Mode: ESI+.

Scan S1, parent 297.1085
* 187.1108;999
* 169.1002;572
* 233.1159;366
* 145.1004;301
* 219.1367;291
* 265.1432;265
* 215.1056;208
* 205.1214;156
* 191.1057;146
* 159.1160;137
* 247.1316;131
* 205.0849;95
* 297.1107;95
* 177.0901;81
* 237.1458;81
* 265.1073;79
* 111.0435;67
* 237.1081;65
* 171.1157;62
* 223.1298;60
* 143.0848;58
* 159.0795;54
Composition C13H22KO5+; not identified further. Another ion of the same compound would help confirm this. Elutes at 7.5 min.

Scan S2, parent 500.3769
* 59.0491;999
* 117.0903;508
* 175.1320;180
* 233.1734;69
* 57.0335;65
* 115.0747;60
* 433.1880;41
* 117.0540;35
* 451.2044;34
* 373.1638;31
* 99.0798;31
Tentatively PPG (8), CC(O)COC(C)COC(C)COC(C)COC(C)COC(C)COC(C)COC(C)CO (C24H50O9, [M+NH4]+). Confidence 0.70. Elutes at 7.5 min.
Peak formulas, by exact mass: 233.1734 C12H25O4+; 175.1320 C9H19O3+; 117.0903 C6H13O2+; 115.0747 C6H11O2+; 59.0491 C3H7O+; 57.0335 C3H5O+
Ranked candidates for C24H50O9 [M+NH4]+: PPG (8), CC(O)COC(C)COC(C)COC(C)COC(C)COC(C)COC(C)COC(C)CO, p=70%; CC(O)COC(C)COC(C)COC(C)COCC(C)OCC(C)OCC(C)OCC(C)O, p=6%; something else, p=24%

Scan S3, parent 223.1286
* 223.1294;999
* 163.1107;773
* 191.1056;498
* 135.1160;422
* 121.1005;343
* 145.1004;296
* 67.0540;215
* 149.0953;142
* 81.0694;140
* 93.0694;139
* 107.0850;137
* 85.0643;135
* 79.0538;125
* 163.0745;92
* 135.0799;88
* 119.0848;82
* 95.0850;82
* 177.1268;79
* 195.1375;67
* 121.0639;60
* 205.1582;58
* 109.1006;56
Ion formula probably C11H20NaO3+. A better scan would help confirm this. Confidence 0.67. Elutes at 7.8 min.
Peak formulas, by exact mass: 223.1294 C11H20NaO3+ precursor; 163.1107 C11H15O+ loss of H5NaO2; 149.0953 C10H13O+ loss of CH7NaO2; 145.1004 C11H13+ loss of H7NaO3; 135.1160 C10H15+ loss of CH5NaO3; 135.0799 C9H11O+ loss of C2H9NaO2; 121.1005 C9H13+; 121.0639 C8H9O+; 119.0848 C9H11+; 109.1006 C8H13+; 107.0850 C8H11+; 95.0850 C7H11+; 93.0694 C7H9+; 85.0643 C5H9O+; 81.0694 C6H9+; 79.0538 C6H7+; 67.0540 C5H7+

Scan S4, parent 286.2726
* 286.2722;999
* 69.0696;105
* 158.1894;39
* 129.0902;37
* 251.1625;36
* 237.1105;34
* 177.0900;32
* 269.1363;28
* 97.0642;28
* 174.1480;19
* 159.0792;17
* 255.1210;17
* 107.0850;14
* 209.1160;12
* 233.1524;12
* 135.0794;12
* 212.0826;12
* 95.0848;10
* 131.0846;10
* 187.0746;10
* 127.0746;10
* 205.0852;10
C17H36NO2+; most likely C17H36NO2 as [M]+. No structure assigned. Confidence 0.76. Elutes at 7.6 min.
Peak formulas, by exact mass: 286.2722 C17H36NO2+ precursor; 174.1480 C9H20NO2+; 158.1894 C10H24N+; 129.0902 C7H13O2+; 127.0746 C7H11O2+; 107.0850 C8H11+; 97.0642 C6H9O+; 95.0848 C7H11+; 69.0696 C5H9+

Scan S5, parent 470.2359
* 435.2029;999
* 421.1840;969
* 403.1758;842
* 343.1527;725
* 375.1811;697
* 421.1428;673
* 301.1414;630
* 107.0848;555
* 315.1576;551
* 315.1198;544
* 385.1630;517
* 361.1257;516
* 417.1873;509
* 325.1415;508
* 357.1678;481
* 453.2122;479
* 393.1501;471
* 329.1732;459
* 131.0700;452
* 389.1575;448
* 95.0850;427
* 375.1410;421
C23H36NO9+; most likely C23H32O9 as [M+NH4]+. No structure assigned. Elutes at 7.5 min.

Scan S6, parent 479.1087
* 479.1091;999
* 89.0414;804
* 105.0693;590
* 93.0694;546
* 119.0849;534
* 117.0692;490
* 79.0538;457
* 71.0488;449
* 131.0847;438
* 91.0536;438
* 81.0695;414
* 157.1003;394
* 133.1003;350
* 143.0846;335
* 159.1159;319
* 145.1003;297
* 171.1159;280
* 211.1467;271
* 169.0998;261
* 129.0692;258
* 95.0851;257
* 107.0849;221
Low-mass fragments fit 171.1159 C13H15+, 169.0998 C13H13+, 159.1159 C12H15+, 157.1003 C12H13+, 145.1003 C11H13+, 143.0846 C11H11+, 133.1003 C10H13+, 131.0847 C10H11+, 129.0692 C10H9+, 119.0849 C9H11+, 117.0692 C9H9+, 107.0849 C8H11+, 105.0693 C8H9+, 95.0851 C7H11+, 93.0694 C7H9+, 91.0536 C7H7+, 81.0695 C6H9+, 79.0538 C6H7+, 71.0488 C4H7O+. Tentative formulas, best first: C21H23N2O9S+ (score 0.18, explains 100%). Elutes at 7.6 min.

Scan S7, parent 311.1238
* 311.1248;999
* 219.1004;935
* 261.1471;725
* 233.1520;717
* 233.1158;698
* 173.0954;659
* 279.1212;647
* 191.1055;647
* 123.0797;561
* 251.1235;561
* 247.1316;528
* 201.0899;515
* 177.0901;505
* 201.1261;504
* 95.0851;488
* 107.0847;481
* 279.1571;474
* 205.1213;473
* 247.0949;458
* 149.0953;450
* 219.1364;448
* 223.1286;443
Ion formula probably C14H24KO5+. Another ion of the same compound would help confirm this. Confidence 0.69. Elutes at 7.8 min.
Peak formulas, by exact mass: 311.1248 C14H24KO5+ precursor; 219.1364 C14H19O2+ loss of H5KO3; 205.1213 C13H17O2+; 201.1261 C14H17O+; 191.1055 C12H15O2+; 177.0901 C11H13O2+; 173.0954 C12H13O+; 149.0953 C10H13O+; 123.0797 C8H11O+; 107.0847 C8H11+; 95.0851 C7H11+

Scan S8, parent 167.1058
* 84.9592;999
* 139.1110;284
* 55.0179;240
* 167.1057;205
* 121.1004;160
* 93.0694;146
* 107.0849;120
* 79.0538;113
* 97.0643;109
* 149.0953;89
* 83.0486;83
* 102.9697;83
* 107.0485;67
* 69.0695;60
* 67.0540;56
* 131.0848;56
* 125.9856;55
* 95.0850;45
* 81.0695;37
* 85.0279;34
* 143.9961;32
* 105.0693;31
Composition C10H15O2+; not identified further. Confidence 0.99. Elutes at 7.5 min.
Peak formulas, by exact mass: 167.1057 C10H15O2+ precursor; 149.0953 C10H13O+ loss of H2O; 139.1110 C9H15O+ loss of CO; 131.0848 C10H11+ loss of 2 H2O; 121.1004 C9H13+ loss of CH2O2; 107.0849 C8H11+ loss of C2H4O2; 107.0485 C7H7O+ loss of C3H8O; 97.0643 C6H9O+ loss of C4H6O; 95.0850 C7H11+ loss of C3H4O2; 93.0694 C7H9+ loss of C3H6O2; 83.0486 C5H7O+ loss of C5H8O; 79.0538 C6H7+ loss of C4H8O2; 69.0695 C5H9+ loss of C5H6O2; 67.0540 C5H7+; 55.0179 C3H3O+

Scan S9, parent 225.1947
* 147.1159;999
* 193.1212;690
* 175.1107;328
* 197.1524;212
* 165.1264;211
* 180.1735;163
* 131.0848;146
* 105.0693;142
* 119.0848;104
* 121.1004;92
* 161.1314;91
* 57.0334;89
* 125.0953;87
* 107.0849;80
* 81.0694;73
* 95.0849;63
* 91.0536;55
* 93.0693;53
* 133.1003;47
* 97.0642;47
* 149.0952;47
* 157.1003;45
Composition C13H25N2O+; not identified further. A better scan would help confirm this. Confidence 0.97. Elutes at 7.7 min.
Peak formulas, by exact mass: 180.1735 C12H22N+ loss of CH3NO; 165.1264 C11H17O+ loss of C2H8N2; 161.1314 C12H17+ loss of CH8N2O; 147.1159 C11H15+ loss of C2H10N2O; 133.1003 C10H13+ loss of C3H12N2O; 125.0953 C8H13O+; 121.1004 C9H13+; 119.0848 C9H11+; 107.0849 C8H11+; 105.0693 C8H9+; 97.0642 C6H9O+; 95.0849 C7H11+; 93.0693 C7H9+; 91.0536 C7H7+; 81.0694 C6H9+; 57.0334 C3H5O+

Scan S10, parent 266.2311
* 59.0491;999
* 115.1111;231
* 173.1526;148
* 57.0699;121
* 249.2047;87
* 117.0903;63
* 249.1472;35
[M+NH4]+ of C13H28O4; a weak lead is Tri(propylene glycol) butyl ether, CCCCOCC(C)OCC(C)OCC(C)O or something close to it. Confidence 0.56. Elutes at 7.7 min.
Peak formulas, by exact mass: 249.2047 C13H29O4+ loss of NH3; 173.1526 C10H21O2+ loss of C3H11NO2; 117.0903 C6H13O2+; 115.1111 C7H15O+; 59.0491 C3H7O+; 57.0699 C4H9+
Ranked candidates for C13H28O4 [M+NH4]+: Tri(propylene glycol) butyl ether, CCCCOCC(C)OCC(C)OCC(C)O, p=37%; 3-[3-(3-butoxypropoxy)propoxy]propan-1-ol, CCCCOCCCOCCCOCCCO, p=14%; something else, p=49%

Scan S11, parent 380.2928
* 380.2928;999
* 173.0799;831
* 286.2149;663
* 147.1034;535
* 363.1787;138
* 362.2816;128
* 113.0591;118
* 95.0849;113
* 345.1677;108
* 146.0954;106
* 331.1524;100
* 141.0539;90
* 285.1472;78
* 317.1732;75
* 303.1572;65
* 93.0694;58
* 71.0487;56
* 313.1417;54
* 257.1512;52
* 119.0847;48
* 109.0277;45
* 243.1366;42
Ion formula probably C26H38NO+. Confidence 0.58. Elutes at 7.6 min.
Peak formulas, by exact mass: 380.2928 C26H38NO+ precursor; 362.2816 C26H36N+ loss of H2O; 286.2149 C19H28NO+ loss of C7H10; 147.1034 C10H13N+•; 146.0954 C10H12N+; 119.0847 C9H11+; 95.0849 C7H11+; 93.0694 C7H9+; 71.0487 C4H7O+

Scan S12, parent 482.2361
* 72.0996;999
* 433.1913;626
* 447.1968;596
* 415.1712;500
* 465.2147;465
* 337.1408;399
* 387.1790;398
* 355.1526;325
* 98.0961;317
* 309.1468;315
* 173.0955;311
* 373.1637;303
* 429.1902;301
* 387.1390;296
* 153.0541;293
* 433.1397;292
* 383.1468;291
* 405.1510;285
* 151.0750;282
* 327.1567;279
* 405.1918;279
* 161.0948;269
Composition C24H36NO9+; not identified further. Elutes at 7.5 min.

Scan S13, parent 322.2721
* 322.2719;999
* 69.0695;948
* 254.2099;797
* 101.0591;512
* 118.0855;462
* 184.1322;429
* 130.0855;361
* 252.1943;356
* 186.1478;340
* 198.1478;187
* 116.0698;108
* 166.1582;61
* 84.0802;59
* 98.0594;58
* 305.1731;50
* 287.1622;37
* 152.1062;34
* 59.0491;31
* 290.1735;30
C20H36NO2+; most likely C20H35NO2 as [M+H]+. No structure assigned. Confidence 0.87. Elutes at 7.7 min.
Peak formulas, by exact mass: 322.2719 C20H36NO2+ precursor; 254.2099 C15H28NO2+ loss of C5H8; 252.1943 C15H26NO2+ loss of C5H10; 198.1478 C11H20NO2+; 186.1478 C10H20NO2+; 184.1322 C10H18NO2+; 166.1582 C11H20N+; 130.0855 C6H12NO2+; 118.0855 C5H12NO2+; 116.0698 C5H10NO2+; 101.0591 C5H9O2+; 98.0594 C5H8NO+; 84.0802 C5H10N+; 69.0695 C5H9+

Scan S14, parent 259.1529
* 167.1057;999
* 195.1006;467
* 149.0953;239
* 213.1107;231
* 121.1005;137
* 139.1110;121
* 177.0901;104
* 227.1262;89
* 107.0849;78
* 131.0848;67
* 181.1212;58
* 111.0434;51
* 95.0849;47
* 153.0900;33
[M+H]+ of C13H22O5; a weak lead is dimethyl 4-oxoundecanedioate, COC(=O)CCCCCCC(=O)CCC(=O)OC or something close to it. Confidence 0.51. Elutes at 7.5 min.
Peak formulas, by exact mass: 227.1262 C12H19O4+ loss of CH4O; 213.1107 C11H17O4+ loss of C2H6O; 195.1006 C11H15O3+ loss of C2H8O2; 181.1212 C11H17O2+ loss of C2H6O3; 177.0901 C11H13O2+ loss of C2H10O3; 167.1057 C10H15O2+ loss of C3H8O3; 149.0953 C10H13O+; 139.1110 C9H15O+; 131.0848 C10H11+; 121.1005 C9H13+; 111.0434 C6H7O2+; 107.0849 C8H11+; 95.0849 C7H11+

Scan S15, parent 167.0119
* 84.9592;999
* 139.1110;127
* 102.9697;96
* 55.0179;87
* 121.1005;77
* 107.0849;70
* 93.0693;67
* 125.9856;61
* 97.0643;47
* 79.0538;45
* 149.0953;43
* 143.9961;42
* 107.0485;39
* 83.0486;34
Likely calcium adduct ion: CaC5H7N2O2+. Confidence 0.76. Elutes at 7.4 min.

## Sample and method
Source given for the study: environmental samples
Preparation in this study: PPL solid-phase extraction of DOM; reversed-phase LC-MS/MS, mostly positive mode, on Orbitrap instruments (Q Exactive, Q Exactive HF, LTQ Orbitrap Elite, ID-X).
Sample: material: algae extract 5% in marine DOM; method: laboratory 30; extract: PPL solid-phase extraction
Title: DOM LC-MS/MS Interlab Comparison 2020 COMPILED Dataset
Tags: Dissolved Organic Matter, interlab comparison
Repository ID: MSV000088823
